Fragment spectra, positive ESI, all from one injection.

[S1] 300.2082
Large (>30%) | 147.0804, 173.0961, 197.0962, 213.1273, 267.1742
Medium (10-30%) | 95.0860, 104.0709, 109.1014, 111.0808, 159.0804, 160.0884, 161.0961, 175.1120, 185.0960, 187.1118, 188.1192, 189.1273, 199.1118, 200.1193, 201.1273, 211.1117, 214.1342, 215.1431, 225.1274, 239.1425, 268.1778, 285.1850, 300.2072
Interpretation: Likely calcium adduct ion: CaC14H32N2O2+. Confidence 0.53. Eluted at 311 s.

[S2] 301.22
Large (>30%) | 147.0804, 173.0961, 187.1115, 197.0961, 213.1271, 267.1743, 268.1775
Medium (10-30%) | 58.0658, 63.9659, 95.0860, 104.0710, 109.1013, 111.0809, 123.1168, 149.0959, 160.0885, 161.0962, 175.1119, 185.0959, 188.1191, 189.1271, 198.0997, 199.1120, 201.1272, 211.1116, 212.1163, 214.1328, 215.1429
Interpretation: Fragments with one fitting formula: 111.0809 C7H11O+, 109.1013 C8H13+, 104.0710 C4H10NO2+, 95.0860 C7H11+, 58.0658 C3H8N+. Eluted at 312 s.

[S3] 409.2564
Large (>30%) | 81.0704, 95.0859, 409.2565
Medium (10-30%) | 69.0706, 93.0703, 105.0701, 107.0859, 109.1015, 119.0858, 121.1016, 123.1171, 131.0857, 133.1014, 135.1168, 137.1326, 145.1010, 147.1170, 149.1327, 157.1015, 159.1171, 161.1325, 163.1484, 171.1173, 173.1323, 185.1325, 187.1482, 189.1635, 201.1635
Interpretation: Fragments with one fitting formula: 173.1323 C13H17+, 171.1173 C13H15+, 163.1484 C12H19+, 161.1325 C12H17+, 159.1171 C12H15+, 157.1015 C12H13+, 149.1327 C11H17+, 147.1170 C11H15+, 145.1010 C11H13+, 137.1326 C10H17+, 131.0857 C10H11+, 119.0858 C9H11+, 109.1015 C8H13+, 107.0859 C8H11+, 105.0701 C8H9+, 95.0859 C7H11+, 93.0703 C7H9+, 81.0704 C6H9+, 69.0706 C5H9+. Eluted at 312 s.

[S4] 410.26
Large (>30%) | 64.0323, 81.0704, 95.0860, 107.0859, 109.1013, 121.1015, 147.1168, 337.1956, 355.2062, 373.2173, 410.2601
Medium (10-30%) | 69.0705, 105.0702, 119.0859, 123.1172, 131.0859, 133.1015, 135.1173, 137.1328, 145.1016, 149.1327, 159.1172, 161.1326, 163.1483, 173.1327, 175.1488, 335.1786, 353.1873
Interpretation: Fragments with one fitting formula: 173.1327 C13H17+, 163.1483 C12H19+, 161.1326 C12H17+, 159.1172 C12H15+, 149.1327 C11H17+, 147.1168 C11H15+, 145.1016 C11H13+, 137.1328 C10H17+, 131.0859 C10H11+, 119.0859 C9H11+, 109.1013 C8H13+, 107.0859 C8H11+, 105.0702 C8H9+, 95.0860 C7H11+, 81.0704 C6H9+, 69.0705 C5H9+. Eluted at 313 s.

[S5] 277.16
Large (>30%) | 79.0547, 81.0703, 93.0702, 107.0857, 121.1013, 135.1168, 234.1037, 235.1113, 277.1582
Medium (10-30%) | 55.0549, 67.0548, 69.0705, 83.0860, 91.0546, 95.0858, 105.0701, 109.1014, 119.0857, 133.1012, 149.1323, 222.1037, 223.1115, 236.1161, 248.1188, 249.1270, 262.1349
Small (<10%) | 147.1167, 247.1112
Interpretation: Fragments with one fitting formula: 149.1323 C11H17+, 147.1167 C11H15+, 119.0857 C9H11+, 109.1014 C8H13+, 107.0857 C8H11+, 105.0701 C8H9+, 95.0858 C7H11+, 93.0702 C7H9+, 91.0546 C7H7+, 83.0860 C6H11+, 81.0703 C6H9+, 79.0547 C6H7+, 69.0705 C5H9+, 67.0548 C5H7+, 55.0549 C4H7+. Eluted at 316 s.

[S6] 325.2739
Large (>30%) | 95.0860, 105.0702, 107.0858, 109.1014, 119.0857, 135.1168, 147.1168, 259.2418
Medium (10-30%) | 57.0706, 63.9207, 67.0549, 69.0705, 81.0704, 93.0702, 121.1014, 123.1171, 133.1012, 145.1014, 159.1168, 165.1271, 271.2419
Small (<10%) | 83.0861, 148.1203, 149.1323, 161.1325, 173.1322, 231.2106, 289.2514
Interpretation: Fragments with one fitting formula: 149.1323 C11H17+, 119.0857 C9H11+, 109.1014 C8H13+, 107.0858 C8H11+, 105.0702 C8H9+, 95.0860 C7H11+, 93.0702 C7H9+, 83.0861 C6H11+, 81.0704 C6H9+, 69.0705 C5H9+, 67.0549 C5H7+, 57.0706 C4H9+. Eluted at 318 s.

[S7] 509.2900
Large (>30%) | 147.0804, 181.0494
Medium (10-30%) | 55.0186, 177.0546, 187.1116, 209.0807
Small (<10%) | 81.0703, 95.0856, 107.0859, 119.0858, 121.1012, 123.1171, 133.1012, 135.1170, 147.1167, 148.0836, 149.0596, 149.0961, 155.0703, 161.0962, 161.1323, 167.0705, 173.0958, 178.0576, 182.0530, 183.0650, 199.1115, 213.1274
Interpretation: Fragments with one fitting formula: 55.0186 C3H3O+. Eluted at 318 s.

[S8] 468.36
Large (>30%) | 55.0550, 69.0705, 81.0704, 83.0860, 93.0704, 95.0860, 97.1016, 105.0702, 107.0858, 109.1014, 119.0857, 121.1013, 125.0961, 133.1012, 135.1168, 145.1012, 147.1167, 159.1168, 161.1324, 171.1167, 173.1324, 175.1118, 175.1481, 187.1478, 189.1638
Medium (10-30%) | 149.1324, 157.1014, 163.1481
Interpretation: Fragments with one fitting formula: 173.1324 C13H17+, 171.1167 C13H15+, 163.1481 C12H19+, 161.1324 C12H17+, 159.1168 C12H15+, 157.1014 C12H13+, 149.1324 C11H17+, 147.1167 C11H15+, 145.1012 C11H13+, 125.0961 C8H13O+, 119.0857 C9H11+, 109.1014 C8H13+, 107.0858 C8H11+, 105.0702 C8H9+, 97.1016 C7H13+, 95.0860 C7H11+, 93.0704 C7H9+, 83.0860 C6H11+, 81.0704 C6H9+, 69.0705 C5H9+, 55.0550 C4H7+. Eluted at 318 s.

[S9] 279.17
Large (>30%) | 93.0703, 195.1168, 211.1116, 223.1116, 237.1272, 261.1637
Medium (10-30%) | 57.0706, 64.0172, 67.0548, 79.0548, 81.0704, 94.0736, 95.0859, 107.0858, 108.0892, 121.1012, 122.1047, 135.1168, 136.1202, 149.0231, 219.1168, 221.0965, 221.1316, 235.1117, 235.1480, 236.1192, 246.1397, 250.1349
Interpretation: Fragments with one fitting formula: 107.0858 C8H11+, 95.0859 C7H11+, 93.0703 C7H9+, 81.0704 C6H9+, 79.0548 C6H7+, 67.0548 C5H7+, 57.0706 C4H9+. Eluted at 319 s.

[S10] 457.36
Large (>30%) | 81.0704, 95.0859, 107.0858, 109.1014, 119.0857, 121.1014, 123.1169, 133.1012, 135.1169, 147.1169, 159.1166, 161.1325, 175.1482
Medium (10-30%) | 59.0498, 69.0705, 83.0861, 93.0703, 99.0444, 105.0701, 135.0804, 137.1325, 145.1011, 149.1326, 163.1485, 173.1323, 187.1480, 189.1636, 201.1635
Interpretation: Fragments with one fitting formula: 173.1323 C13H17+, 163.1485 C12H19+, 161.1325 C12H17+, 159.1166 C12H15+, 149.1326 C11H17+, 147.1169 C11H15+, 145.1011 C11H13+, 137.1325 C10H17+, 119.0857 C9H11+, 109.1014 C8H13+, 107.0858 C8H11+, 105.0701 C8H9+, 99.0444 C5H7O2+, 95.0859 C7H11+, 93.0703 C7H9+, 83.0861 C6H11+, 81.0704 C6H9+, 69.0705 C5H9+, 59.0498 C3H7O+. Eluted at 320 s.

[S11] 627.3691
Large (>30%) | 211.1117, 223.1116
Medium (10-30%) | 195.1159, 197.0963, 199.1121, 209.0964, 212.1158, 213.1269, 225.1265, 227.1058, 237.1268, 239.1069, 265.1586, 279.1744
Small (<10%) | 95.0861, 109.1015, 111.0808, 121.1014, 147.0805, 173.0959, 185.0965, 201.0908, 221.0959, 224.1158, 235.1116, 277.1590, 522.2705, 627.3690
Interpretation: Fragments with one fitting formula: 111.0808 C7H11O+, 109.1015 C8H13+, 95.0861 C7H11+. Eluted at 324 s.

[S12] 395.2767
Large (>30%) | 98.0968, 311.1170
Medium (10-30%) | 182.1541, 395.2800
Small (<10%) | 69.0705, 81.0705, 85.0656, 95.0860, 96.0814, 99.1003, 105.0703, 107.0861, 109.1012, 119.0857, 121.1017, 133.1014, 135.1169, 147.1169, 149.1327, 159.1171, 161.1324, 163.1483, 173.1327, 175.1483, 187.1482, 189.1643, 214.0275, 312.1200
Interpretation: Fragments with one fitting formula: 98.0968 C6H12N+, 95.0860 C7H11+. Eluted at 325 s.

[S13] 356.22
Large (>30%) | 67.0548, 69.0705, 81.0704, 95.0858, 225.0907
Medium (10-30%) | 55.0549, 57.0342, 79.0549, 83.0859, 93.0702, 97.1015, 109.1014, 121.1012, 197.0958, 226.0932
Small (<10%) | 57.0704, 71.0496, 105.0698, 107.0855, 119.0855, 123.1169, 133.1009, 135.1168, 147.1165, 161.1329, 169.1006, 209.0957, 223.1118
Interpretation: Fragments with one fitting formula: 147.1165 C11H15+, 119.0855 C9H11+, 109.1014 C8H13+, 107.0855 C8H11+, 97.1015 C7H13+, 95.0858 C7H11+, 93.0702 C7H9+, 83.0859 C6H11+, 81.0704 C6H9+, 79.0549 C6H7+, 71.0496 C4H7O+, 69.0705 C5H9+, 67.0548 C5H7+, 57.0342 C3H5O+, 55.0549 C4H7+. Eluted at 327 s.

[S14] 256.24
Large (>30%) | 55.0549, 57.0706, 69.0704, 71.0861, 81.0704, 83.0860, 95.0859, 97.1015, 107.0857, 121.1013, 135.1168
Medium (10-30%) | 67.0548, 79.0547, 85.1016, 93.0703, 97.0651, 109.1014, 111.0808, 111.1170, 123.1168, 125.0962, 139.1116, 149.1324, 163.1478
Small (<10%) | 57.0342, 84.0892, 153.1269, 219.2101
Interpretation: Fragments with one fitting formula: 125.0962 C8H13O+, 111.1170 C8H15+, 111.0808 C7H11O+, 109.1014 C8H13+, 97.1015 C7H13+, 97.0651 C6H9O+, 95.0859 C7H11+, 85.1016 C6H13+, 83.0860 C6H11+, 81.0704 C6H9+, 71.0861 C5H11+, 69.0704 C5H9+, 67.0548 C5H7+, 57.0706 C4H9+, 57.0342 C3H5O+, 55.0549 C4H7+. Eluted at 327 s.

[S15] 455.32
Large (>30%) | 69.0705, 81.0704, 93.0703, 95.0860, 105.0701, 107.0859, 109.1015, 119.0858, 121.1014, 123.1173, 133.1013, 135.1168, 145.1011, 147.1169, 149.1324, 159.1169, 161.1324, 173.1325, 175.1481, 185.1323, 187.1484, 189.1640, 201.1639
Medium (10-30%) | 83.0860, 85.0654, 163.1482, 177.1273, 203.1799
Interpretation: Fragments with one fitting formula: 173.1325 C13H17+, 163.1482 C12H19+, 161.1324 C12H17+, 159.1169 C12H15+, 149.1324 C11H17+, 147.1169 C11H15+, 145.1011 C11H13+, 119.0858 C9H11+, 109.1015 C8H13+, 107.0859 C8H11+, 105.0701 C8H9+, 95.0860 C7H11+, 93.0703 C7H9+, 85.0654 C5H9O+, 83.0860 C6H11+, 81.0704 C6H9+, 69.0705 C5H9+. Eluted at 329 s.

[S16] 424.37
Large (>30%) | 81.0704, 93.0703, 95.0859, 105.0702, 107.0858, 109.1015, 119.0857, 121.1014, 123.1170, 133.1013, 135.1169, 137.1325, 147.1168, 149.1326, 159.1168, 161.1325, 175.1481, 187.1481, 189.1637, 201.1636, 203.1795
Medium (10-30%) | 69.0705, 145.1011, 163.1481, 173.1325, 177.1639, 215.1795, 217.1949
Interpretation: Fragments with one fitting formula: 173.1325 C13H17+, 163.1481 C12H19+, 161.1325 C12H17+, 159.1168 C12H15+, 149.1326 C11H17+, 147.1168 C11H15+, 145.1011 C11H13+, 137.1325 C10H17+, 119.0857 C9H11+, 109.1015 C8H13+, 107.0858 C8H11+, 105.0702 C8H9+, 95.0859 C7H11+, 93.0703 C7H9+, 81.0704 C6H9+, 69.0705 C5H9+. Eluted at 329 s.

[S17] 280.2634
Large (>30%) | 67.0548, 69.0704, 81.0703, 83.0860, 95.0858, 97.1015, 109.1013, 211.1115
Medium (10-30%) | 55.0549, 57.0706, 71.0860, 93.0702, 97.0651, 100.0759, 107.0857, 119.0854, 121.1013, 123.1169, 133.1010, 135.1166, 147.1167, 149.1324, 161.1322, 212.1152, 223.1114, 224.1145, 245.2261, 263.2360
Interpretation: Fragments with one fitting formula: 149.1324 C11H17+, 109.1013 C8H13+, 107.0857 C8H11+, 100.0759 C5H10NO+, 97.1015 C7H13+, 97.0651 C6H9O+, 95.0858 C7H11+, 93.0702 C7H9+, 83.0860 C6H11+, 81.0703 C6H9+, 71.0860 C5H11+, 69.0704 C5H9+, 67.0548 C5H7+, 57.0706 C4H9+, 55.0549 C4H7+. Eluted at 330 s.

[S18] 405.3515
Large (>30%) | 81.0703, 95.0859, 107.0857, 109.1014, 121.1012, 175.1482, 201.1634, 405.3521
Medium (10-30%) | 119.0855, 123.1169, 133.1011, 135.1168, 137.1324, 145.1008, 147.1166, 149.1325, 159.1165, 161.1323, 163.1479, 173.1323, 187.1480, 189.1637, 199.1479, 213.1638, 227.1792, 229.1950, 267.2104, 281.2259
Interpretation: Fragments with one fitting formula: 173.1323 C13H17+, 163.1479 C12H19+, 161.1323 C12H17+, 159.1165 C12H15+, 149.1325 C11H17+, 147.1166 C11H15+, 145.1008 C11H13+, 137.1324 C10H17+, 119.0855 C9H11+, 109.1014 C8H13+, 107.0857 C8H11+, 95.0859 C7H11+, 81.0703 C6H9+. Eluted at 330 s.

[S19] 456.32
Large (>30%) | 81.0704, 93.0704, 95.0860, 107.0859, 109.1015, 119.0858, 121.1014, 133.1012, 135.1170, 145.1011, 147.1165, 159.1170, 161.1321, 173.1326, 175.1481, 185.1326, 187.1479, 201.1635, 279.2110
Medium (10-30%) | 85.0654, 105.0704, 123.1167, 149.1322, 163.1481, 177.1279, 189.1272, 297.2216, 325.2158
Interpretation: Ion formula probably C29H43O4+. The selected precursor is its M+1 isotope peak. Confidence 0.83. Eluted at 330 s.

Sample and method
Source: Euphorbiaceae
MS platform: Q-Exactive Plus
Preparation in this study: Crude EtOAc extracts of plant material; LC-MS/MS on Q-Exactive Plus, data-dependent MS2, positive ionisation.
Material: plant crude extract
Extract: ethyl acetate
Method: Q-Exactive Plus, ddMS2, positive mode
Setting: New Caledonia
Data set: New Caledonian Euphorbiaceae part2
